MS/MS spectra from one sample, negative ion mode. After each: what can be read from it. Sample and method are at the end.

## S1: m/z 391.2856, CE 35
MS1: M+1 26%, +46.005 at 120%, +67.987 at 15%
main peaks (>15%) | 391.285 [precursor]
other peaks (<15%) | 78.959, 79.957, 89.024 [C3H5O3-], 96.960, 152.995, 255.232 [C16H31O2- (C8H8O2 lost)], 327.270 [C23H35O- (CH2O2 + H2O lost)], 329.285 [C23H37O- (CH2O3 lost)], 343.265 [C23H35O2- (CH4O2 lost)], 345.280 [C23H37O2- (CH2O2 lost)], 347.296 [C23H39O2- (CO2 lost)], 355.264 [C24H35O2- (2 H2O lost)], 365.306
-> Composition C24H39O4-; not identified further. Class: Steroids and steroid derivatives. Another ion of the same compound would help confirm this. Estimated probability 0.92. Observed at 10.7 min.

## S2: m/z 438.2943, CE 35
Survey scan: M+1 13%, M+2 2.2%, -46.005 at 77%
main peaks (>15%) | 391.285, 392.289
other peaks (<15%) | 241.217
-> Composition C25H41O6-; not identified further. What was isolated is the M+1 isotope of that ion. Observed at 10.7 min.

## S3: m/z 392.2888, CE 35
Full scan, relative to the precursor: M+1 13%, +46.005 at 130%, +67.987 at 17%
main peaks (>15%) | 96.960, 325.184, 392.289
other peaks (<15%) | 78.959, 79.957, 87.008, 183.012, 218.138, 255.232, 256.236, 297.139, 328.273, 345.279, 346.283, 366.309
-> Composition C24H39O4-; not identified further. What was isolated is the M+1 isotope of that ion. Observed at 10.7 min.

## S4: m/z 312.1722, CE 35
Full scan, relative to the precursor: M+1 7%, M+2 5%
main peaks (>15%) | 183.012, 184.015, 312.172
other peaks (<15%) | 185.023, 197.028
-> Ion C17H27O3S-, likely [M-H]- of C17H28O3S; structure open. Class: Benzene and substituted derivatives. What was isolated is the M+1 isotope of that ion. Estimated probability 0.93. Observed at 10.7 min.

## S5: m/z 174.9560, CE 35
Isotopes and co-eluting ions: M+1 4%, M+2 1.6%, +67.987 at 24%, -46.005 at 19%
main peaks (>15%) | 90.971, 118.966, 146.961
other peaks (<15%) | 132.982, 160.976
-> Likely calcium adduct ion: CaC3H3O6-. Estimated probability 0.89. Observed at 10.7 min.

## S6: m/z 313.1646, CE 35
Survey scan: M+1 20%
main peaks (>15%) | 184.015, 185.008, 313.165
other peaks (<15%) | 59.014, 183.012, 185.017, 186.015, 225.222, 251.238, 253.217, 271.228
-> Ion formula probably C17H27O3S-. What was isolated is the M+2 isotope of that ion. Observed at 10.7 min.

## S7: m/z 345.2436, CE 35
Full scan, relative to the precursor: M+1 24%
main peaks (>15%) | 57.034 [C3H5O-], 59.014 [C2H3O2-], 75.008 [C2H3O3-], 96.960, 120.922, 121.028, 121.102 [C9H13-], 122.942, 193.123 [C12H17O2- (C10H16O lost)], 201.164 [C15H21- (C7H12O3 lost)], 207.139 [C13H19O2- (C9H14O lost)], 214.139, 247.170 [C16H23O2- (C6H10O lost)], 283.243 [C21H31- (CH2O3 lost)], 299.258, 325.728, 327.233 [C22H31O2- (H2O lost)], 345.244 [precursor]
-> Ion C22H33O3-, likely [M-H]- of C22H34O3; structure open. Class: Fatty Acyls. Estimated probability 0.95. Observed at 10.7 min.

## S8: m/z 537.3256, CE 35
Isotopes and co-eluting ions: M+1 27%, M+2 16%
main peaks (>15%) | 537.326 [precursor]
other peaks (<15%) | 53.920, 78.959, 79.957, 87.045 [C4H7O2-], 96.960 [HO4S-], 101.061 [C5H9O2-], 152.996, 199.119, 224.070, 253.217 [C16H29O2-], 311.294, 328.052, 339.816, 478.294, 497.449, 508.306, 512.272
-> Ion C30H49O6S-, likely [M-H]- of C30H50O6S; structure open. This scan alone may not settle the call. Estimated probability 0.88. Observed at 10.7 min.
Possible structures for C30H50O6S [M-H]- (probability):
  12% CC(C)=CC(O)CC(C)C1CCC2(C)C3CCC4C(C)(CO)C(OS(=O)(=O)O)CCC45CC35CCC12C
  88% none of these

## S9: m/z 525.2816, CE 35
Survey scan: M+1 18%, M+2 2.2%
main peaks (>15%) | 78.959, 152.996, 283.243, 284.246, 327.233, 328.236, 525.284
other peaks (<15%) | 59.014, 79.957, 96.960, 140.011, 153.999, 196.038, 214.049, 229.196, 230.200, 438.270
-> Composition C27H43NO7P-; not identified further. What was isolated is the M+1 isotope of that ion. Observed at 10.8 min.

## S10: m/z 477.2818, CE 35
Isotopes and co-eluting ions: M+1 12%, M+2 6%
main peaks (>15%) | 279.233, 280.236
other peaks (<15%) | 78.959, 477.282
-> Composition C23H43NO7P-; not identified further. What was isolated is the M+1 isotope of that ion. Observed at 10.8 min.

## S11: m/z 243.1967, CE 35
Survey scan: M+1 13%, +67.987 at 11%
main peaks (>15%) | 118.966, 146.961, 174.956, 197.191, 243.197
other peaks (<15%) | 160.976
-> Reads as inorganic or metal-containing ion. Estimated probability 0.80. Observed at 10.8 min.

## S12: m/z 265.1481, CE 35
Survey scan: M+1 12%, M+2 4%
main peaks (>15%) | 96.960 [HO4S- (C12H24 lost)], 265.148 [precursor]
-> [M-H]- of C12H26O4S: Dodecyl sulfate, CCCCCCCCCCCCOS(=O)(=O)O, or an isomer much like it. Estimated probability 0.91. Observed at 10.8 min.
Possible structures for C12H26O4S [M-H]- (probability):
  91% Dodecyl sulfate, CCCCCCCCCCCCOS(=O)(=O)O
  9% none of these

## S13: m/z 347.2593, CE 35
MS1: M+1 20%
main peaks (>15%) | 59.014 [C2H3O2-], 195.139 [C12H19O2- (C10H16O lost)], 247.170 [C16H23O2- (C6H12O lost)], 329.248 [C22H33O2- (H2O lost)], 347.259 [precursor]
other peaks (<15%) | 57.004, 96.960, 113.097 [C7H13O-], 149.133 [C11H17- (C11H18O3 lost)], 179.179, 203.180 [C15H23- (C7H12O3 lost)], 231.212 [C17H27- (C5H8O3 lost)], 285.258 [C21H33- (CH2O3 lost)]
-> Tentatively the lipid FA 22:4;O (C22H36O3, [M-H]-). Estimated probability 0.52. Observed at 10.9 min.

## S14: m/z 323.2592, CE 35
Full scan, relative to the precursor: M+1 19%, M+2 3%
main peaks (>15%) | 199.134 [C11H19O3- (C9H16 lost)], 305.248 [C20H33O2- (H2O lost)], 323.259 [precursor]
other peaks (<15%) | 61.919, 96.960, 97.074, 137.952, 183.012, 223.170 [C14H23O2- (C6H12O lost)]
-> Tentatively the lipid FA 20:2;O (C20H36O3, [M-H]-). Estimated probability 0.67. Observed at 10.9 min.

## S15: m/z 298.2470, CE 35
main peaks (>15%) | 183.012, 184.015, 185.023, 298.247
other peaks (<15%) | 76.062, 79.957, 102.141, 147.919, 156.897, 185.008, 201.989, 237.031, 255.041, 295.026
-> Composition C18H33O3-; not identified further. What was isolated is the M+1 isotope of that ion. The spectrum may be mixed. Observed at 10.9 min.

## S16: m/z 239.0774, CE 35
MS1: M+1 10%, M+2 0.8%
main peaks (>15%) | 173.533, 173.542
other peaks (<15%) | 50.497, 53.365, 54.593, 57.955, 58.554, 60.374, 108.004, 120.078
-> Composition C8H15O8-; not identified further. This scan alone may not settle the call. Much of the strong signal is not assigned to this ion. Observed at 10.9 min.

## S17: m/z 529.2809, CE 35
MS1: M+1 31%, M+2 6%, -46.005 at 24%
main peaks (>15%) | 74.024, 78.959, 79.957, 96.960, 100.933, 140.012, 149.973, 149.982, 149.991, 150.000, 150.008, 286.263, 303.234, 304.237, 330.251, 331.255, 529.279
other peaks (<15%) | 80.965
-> Ion formula probably C30H41O8-. This scan alone may not settle the call. Much of the strong signal is not assigned to this ion. Observed at 10.9 min.

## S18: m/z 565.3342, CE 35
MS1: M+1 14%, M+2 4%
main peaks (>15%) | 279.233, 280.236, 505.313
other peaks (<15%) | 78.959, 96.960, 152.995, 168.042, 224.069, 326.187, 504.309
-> Composition C27H51NO9P-; not identified further. What was isolated is the M+1 isotope of that ion. Observed at 10.9 min.

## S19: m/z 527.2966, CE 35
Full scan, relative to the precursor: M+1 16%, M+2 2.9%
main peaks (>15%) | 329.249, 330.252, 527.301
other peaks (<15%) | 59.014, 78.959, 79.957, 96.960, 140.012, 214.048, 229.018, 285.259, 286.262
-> Composition C27H45NO7P-; not identified further. What was isolated is the M+1 isotope of that ion. Observed at 10.9 min.

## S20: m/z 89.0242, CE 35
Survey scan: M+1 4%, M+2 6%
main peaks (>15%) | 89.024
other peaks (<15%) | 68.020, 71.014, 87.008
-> Ion formula probably C3H5O3-. Observed at 11.0 min.

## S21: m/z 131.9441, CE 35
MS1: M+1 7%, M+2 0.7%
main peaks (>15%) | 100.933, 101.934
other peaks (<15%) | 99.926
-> Reads as inorganic or metal-containing ion. Estimated probability 0.80. Observed at 11.0 min.

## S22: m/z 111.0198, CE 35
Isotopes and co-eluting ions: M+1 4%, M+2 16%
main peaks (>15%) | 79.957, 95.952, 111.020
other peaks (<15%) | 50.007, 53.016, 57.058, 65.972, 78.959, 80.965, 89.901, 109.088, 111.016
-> Reads as inorganic or metal-containing ion. Estimated probability 0.80. Observed at 11.0 min.

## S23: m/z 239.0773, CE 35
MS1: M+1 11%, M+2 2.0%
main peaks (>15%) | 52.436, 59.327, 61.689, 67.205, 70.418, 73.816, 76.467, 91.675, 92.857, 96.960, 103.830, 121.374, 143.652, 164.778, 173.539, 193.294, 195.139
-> Composition C8H15O8-; not identified further. This scan alone may not settle the call. Much of the strong signal is not assigned to this ion. Observed at 11.0 min.

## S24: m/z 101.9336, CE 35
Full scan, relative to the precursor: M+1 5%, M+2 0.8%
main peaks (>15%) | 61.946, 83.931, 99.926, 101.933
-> Reads as inorganic or metal-containing ion. Estimated probability 0.80. Observed at 11.0 min.

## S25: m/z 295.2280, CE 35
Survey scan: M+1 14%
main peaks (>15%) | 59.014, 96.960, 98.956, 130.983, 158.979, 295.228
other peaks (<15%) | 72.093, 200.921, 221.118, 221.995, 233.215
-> Composition C18H31O3-; not identified further. This scan alone may not settle the call. Observed at 11.0 min.

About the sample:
Sample origin: Homo sapiens
MS platform: Thermo Fusion Tribrid Orbitrap
Study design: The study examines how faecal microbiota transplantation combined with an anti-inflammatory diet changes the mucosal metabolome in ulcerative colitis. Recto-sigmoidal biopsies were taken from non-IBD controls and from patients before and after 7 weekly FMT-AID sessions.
Treatment: before FMT-AID
Material: colon biopsy
Clinical group: ulcerative colitis
Sample: sample source: Biopsy; factor: Pre-FMT
Study: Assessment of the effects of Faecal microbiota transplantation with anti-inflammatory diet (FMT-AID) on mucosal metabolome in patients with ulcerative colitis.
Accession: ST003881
